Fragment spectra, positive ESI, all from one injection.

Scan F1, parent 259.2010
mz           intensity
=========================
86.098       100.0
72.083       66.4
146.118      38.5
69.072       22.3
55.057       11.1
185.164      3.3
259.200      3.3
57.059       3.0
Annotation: Composition C13H27N2O3+; not identified further. This scan alone may not settle the call. Elutes at 765 s.

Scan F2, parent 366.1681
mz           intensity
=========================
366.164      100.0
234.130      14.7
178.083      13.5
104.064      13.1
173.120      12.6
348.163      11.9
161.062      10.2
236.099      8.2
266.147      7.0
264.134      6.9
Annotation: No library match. No confident formula. Elutes at 768 s.

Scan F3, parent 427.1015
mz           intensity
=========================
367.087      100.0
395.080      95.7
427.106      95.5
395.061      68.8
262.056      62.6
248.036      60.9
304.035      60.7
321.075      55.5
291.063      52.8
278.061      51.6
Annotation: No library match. No confident formula. Elutes at 766 s.

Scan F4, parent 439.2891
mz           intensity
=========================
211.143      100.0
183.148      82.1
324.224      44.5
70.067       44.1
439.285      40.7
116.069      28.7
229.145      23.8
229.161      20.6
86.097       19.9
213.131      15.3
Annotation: Composition C22H39N4O5+; not identified further. This scan alone may not settle the call. Elutes at 764 s.

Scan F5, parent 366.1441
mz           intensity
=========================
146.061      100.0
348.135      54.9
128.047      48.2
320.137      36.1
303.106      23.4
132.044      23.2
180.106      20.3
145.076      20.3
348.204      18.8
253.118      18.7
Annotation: C20H20N3O4+; most likely C20H19N3O4 as [M+H]+. No structure assigned. Elutes at 765 s.
Peak assignments: m/z 348.135 C20H18N3O3+ | m/z 320.137 C19H18N3O2+ | m/z 146.061 C9H8NO+ | m/z 145.076 C9H9N2+ | m/z 132.044 C8H6NO+

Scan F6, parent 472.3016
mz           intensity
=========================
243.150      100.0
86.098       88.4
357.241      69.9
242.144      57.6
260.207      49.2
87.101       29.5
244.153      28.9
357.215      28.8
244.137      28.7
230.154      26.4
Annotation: Tentative composition C22H40N5O6+. The selected precursor is its M+2 isotope peak. Elutes at 765 s.

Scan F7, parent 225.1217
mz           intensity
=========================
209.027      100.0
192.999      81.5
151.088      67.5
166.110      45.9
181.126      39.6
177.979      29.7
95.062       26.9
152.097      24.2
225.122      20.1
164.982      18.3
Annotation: Tentative composition C11H17N2O3+. Possibly formed in the source. Much of the strong signal is not assigned to this ion. Elutes at 769 s.

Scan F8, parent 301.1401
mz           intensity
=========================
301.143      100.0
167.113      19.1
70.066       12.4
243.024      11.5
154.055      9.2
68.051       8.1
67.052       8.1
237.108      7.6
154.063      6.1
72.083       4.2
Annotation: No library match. No confident formula. Fragments with one fitting formula: 70.066 C4H8N+, 68.051 C4H6N+. Often a marker: 70.066 (proline immonium); isomers are possible. Elutes at 765 s.

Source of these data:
Source given for the study: vinegar
Acquired on: Agilent 5977B,  TripleTOF5600
Run details: material: commercial vinegar
Project: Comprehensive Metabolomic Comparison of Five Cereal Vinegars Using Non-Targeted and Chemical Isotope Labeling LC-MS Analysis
Keywords: GC-MS, LC-MS
